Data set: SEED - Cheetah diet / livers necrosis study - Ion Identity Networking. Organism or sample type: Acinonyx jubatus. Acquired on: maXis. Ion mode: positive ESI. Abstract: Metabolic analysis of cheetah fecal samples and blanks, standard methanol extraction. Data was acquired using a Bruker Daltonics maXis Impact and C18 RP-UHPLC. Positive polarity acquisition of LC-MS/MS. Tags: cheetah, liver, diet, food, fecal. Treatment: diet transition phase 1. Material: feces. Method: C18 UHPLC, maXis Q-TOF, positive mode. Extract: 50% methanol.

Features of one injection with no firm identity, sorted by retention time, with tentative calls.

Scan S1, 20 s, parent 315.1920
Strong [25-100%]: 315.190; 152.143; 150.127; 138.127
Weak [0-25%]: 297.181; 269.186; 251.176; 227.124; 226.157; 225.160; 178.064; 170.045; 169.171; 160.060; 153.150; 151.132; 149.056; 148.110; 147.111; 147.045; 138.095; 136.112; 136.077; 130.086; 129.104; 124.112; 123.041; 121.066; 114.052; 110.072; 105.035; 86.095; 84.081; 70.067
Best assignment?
Tentative composition C15H27N2O5+. A better scan would help confirm this. Estimated probability 0.74.
Fragment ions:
  m/z 84.081 C5H10N+
  m/z 86.095 C5H12N+
  m/z 124.112 C8H14N+ (C7H13NO5 lost)
  m/z 130.086 C6H12NO2+ (C9H15NO3 lost)
  m/z 136.112 C9H14N+ (C6H13NO5 lost)
  m/z 138.127 C9H16N+ (C6H11NO5 lost)
  m/z 147.045 C9H7O2+ (C6H20N2O3 lost)
  m/z 149.056 C4H9N2O4+ (C11H18O lost)
  m/z 150.127 C10H16N+ (C5H11NO5 lost)
  m/z 152.143 C10H18N+ (C5H9NO5 lost)
  m/z 160.060 C6H10NO4+ (C9H17NO lost)
  m/z 169.171 C10H21N2+ (C5H6O5 lost)
  m/z 170.045 C7H8NO4+ (C8H19NO lost)
  m/z 225.160 C12H21N2O2+ (C3H6O3 lost)
  m/z 251.176 C14H23N2O2+ (CH2O2 + H2O lost)
  m/z 269.186 C14H25N2O3+ (CH2O2 lost)
  m/z 297.181 C15H25N2O4+ (H2O lost)
  m/z 315.190 C15H27N2O5+ (precursor)

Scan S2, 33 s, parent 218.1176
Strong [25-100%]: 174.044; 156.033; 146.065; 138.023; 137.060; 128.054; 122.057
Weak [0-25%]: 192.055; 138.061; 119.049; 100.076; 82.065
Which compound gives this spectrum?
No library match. No formula scored well. Small ions: 137.060 C8H9O2+, 100.076 C5H10NO+.

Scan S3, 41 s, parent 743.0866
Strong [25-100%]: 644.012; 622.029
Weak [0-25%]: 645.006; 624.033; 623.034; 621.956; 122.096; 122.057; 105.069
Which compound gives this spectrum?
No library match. No formula scored well. Small ions: 122.096 C8H12N+, 105.069 C8H9+.

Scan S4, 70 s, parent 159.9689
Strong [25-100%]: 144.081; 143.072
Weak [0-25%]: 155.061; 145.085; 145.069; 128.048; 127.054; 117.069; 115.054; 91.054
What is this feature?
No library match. No formula scored well.

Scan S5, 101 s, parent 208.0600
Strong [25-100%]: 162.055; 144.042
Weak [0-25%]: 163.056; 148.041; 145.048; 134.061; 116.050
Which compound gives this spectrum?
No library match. Tentative formulas, best first: C10H10NO4+ 0.73. If right, neutral C10H9NO4, [M+H]+. Losses from the precursor: CH2O2 to 162.055.

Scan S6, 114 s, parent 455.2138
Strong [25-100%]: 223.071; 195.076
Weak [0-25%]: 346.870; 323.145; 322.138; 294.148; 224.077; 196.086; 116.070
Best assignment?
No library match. Tentative formulas, best first: C20H31N4O8+ 0.26.

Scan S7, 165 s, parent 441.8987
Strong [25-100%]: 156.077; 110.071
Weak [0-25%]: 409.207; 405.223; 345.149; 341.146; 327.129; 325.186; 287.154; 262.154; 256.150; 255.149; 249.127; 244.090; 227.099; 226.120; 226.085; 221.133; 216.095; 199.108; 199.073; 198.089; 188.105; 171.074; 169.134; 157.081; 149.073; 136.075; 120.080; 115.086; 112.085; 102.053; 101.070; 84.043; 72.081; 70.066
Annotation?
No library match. No formula scored well. Small ions: 169.134 C9H17N2O+, 156.077 C6H10N3O2+, 136.075 C8H10NO+, 120.080 C8H10N+, 115.086 C5H11N2O+, 110.071 C5H8N3+, 101.070 C4H9N2O+, 72.081 C4H10N+.

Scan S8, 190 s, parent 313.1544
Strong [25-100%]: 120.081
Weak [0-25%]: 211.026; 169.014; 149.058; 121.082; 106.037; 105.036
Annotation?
[M+H]+ of C18H20N2O3; a weak lead is Phe-Phe, NC(Cc1ccccc1)C(=O)NC(Cc1ccccc1)C(=O)O or something close to it. Likely class: Carboxylic acids and derivatives. Estimated probability 0.63.
Candidates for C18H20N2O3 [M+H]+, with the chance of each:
  Phe-Phe, NC(Cc1ccccc1)C(=O)NC(Cc1ccccc1)C(=O)O, p=63%
  NC(Cc1ccccc1)C(=O)NCCOC(=O)c1ccccc1 (in silico), p=4%
  none of these, p=33%
Fragment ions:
  m/z 120.081 C8H10N+ (C10H11NO3 lost)

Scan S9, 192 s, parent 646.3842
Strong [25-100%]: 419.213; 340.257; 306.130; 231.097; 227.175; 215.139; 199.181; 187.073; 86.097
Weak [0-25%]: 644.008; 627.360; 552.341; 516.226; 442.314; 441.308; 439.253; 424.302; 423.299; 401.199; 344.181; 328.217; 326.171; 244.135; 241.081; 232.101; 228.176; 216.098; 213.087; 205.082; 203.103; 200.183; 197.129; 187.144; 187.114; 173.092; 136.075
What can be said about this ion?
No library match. No formula scored well. Small ions: 173.092 C7H13N2O3+, 86.097 C5H12N+.

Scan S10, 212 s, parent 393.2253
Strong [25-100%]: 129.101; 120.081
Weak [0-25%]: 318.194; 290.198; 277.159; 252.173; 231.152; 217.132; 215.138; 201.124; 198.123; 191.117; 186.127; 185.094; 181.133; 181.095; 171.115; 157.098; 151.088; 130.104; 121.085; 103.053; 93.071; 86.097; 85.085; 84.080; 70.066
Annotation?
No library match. No formula scored well. Small ions: 120.081 C8H10N+, 103.053 C8H7+, 86.097 C5H12N+, 84.080 C5H10N+, 70.066 C4H8N+.

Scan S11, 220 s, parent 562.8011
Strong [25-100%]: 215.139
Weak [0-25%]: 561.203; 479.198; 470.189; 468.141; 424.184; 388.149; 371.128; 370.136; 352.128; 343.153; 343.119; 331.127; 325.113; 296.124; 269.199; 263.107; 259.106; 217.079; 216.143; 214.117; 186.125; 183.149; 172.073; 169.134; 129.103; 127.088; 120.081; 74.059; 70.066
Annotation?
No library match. No formula scored well. Small ions: 169.134 C9H17N2O+, 120.081 C8H10N+.

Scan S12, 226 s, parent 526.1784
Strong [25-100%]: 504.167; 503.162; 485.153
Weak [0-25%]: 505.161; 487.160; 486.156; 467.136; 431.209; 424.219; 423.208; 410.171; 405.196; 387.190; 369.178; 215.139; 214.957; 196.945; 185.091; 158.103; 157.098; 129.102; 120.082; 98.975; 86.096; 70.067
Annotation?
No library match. No formula scored well. Small ions: 129.102 C6H13N2O+, 86.096 C5H12N+.

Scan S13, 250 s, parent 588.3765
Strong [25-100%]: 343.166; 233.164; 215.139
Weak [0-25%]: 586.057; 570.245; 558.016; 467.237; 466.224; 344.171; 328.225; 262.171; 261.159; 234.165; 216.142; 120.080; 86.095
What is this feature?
Ion C31H50N5O6+, likely [M+H]+ of C31H49N5O6; structure open. Estimated probability 0.92.
Candidates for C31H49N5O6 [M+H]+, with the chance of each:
  CCC(C)C(NC(=O)C(N)Cc1ccccc1)C(=O)NC(C(=O)N1CCCC1C(=O)NC(C(=O)O)C(C)C)C(C)CC (in silico), p=7%
  CC(C)CC(NC(=O)C(N)Cc1ccccc1)C(=O)NC(CC(C)C)C(=O)N1CCCC1C(=O)NC(C(=O)O)C(C)C (in silico), p=5%
  none of these, p=88%
Fragment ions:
  m/z 86.095 C5H12N+
  m/z 120.080 C8H10N+
  m/z 215.139 C10H19N2O3+
  m/z 233.164 C14H21N2O+
  m/z 261.159 C15H21N2O2+

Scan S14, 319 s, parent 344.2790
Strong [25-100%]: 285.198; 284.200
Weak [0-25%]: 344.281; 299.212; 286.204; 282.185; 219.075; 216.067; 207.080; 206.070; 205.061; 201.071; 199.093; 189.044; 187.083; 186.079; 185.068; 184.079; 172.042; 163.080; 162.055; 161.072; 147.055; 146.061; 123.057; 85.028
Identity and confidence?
Tentative composition C19H38NO4+. Some main peaks are unassigned, so the spectrum may be mixed.

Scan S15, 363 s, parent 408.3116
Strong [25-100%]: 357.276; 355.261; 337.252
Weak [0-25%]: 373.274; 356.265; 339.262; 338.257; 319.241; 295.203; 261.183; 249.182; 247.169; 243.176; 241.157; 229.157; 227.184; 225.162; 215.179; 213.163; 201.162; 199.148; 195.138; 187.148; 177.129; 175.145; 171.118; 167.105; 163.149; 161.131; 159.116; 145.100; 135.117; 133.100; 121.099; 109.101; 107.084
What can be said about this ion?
[M+NH4]+ of C24H38O4; a weak lead is 7alpha-hydroxy-3-oxo-5beta-cholan-24-oate, CC(CCC(=O)O)C1CCC2C3C(O)CC4CC(=O)CCC4(C)C3CCC12C or something close to it. Estimated probability 0.67.
Candidates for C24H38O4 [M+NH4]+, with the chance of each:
  7alpha-hydroxy-3-oxo-5beta-cholan-24-oate, CC(CCC(=O)O)C1CCC2C3C(O)CC4CC(=O)CCC4(C)C3CCC12C, p=40%
  12alpha-hydroxy-3-oxo-5beta-cholan-24-oate, CC(CCC(=O)O)C1CCC2C3CCC4CC(=O)CCC4(C)C3CC(O)C12C, p=24%
  3beta-Hydroxy-11-oxo-5beta-cholan-24-oic Acid, CC(CCC(=O)O)C1CCC2C3CCC4CC(O)CCC4(C)C3C(=O)CC12C, p=6%
  CC(CCC(=O)O)C1CCC2C3CC(=O)C4CC(O)CCC4(C)C3CCC12C, p=5%
  none of these, p=25%
Fragment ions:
  m/z 109.101 C8H13+
  m/z 135.117 C10H15+
  m/z 159.116 C12H15+
  m/z 161.131 C12H17+
  m/z 187.148 C14H19+
  m/z 195.138 C12H19O2+
  m/z 199.148 C15H19+
  m/z 213.163 C16H21+ (C8H21NO4 lost)
  m/z 215.179 C16H23+ (C8H19NO4 lost)
  m/z 247.169 C16H23O2+ (C8H19NO2 lost)
  m/z 319.241 C24H31+ (H11NO4 lost)
  m/z 337.252 C24H33O+ (H9NO3 lost)
  m/z 355.261 C24H35O2+ (2 H2O + NH3 lost)
  m/z 373.274 C24H37O3+ (H2O + NH3 lost)

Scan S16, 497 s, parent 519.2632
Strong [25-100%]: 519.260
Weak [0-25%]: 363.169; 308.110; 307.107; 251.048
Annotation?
Tentative composition C32H36N2NaO3+. This ion alone may not settle the call. Estimated probability 0.60.
Fragment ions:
  m/z 307.107 C18H15N2O3+
  m/z 363.169 C22H23N2O3+ (C10H13Na lost)
  m/z 519.260 C32H36N2NaO3+ (precursor)

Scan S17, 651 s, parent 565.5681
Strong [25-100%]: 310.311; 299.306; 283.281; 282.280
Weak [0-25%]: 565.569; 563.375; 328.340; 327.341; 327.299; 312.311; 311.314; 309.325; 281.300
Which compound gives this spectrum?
[M+H]+ of C36H72N2O2; probably N-[2-(hexadecanoylamino)ethyl]octadecanamide, CCCCCCCCCCCCCCCCCC(=O)NCCNC(=O)CCCCCCCCCCCCCCC or a near isomer. Likely class: Fatty Acyls. Estimated probability 0.73.
Candidates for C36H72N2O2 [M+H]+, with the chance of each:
  N-[2-(hexadecanoylamino)ethyl]octadecanamide, CCCCCCCCCCCCCCCCCC(=O)NCCNC(=O)CCCCCCCCCCCCCCC, p=73%
  none of these, p=27%
Fragment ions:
  m/z 282.280 C18H36NO+
  m/z 299.306 C18H39N2O+
  m/z 309.325 C20H41N2+
  m/z 310.311 C20H40NO+
  m/z 565.569 C36H73N2O2+ (precursor)

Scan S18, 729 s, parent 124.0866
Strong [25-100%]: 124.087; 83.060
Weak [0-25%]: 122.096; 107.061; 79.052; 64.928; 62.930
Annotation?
Ion formula C6H10N3+; adduct and structure open. A better scan would help confirm this.
